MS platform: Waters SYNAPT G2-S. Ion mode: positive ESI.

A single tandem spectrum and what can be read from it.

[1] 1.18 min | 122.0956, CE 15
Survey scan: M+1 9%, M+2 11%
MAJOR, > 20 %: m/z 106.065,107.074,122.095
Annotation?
Likely formula C8H11N ([M+H]+, ion C8H12N+). This scan alone may not settle the call. (p = 0.81).
Assigned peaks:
- 122.095 C8H12N+ (precursor)
- 106.065 C7H8N+ loss of CH4
Possible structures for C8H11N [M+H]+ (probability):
- N,N-Dimethylaniline, CN(C)c1ccccc1: 0.40
- 5-Ethyl-2-methylpyridine, CCc1ccc(C)nc1: 0.03
- 2-propan-2-ylpyridine, CC(C)c1ccccn1: 0.03
- not listed: 0.54
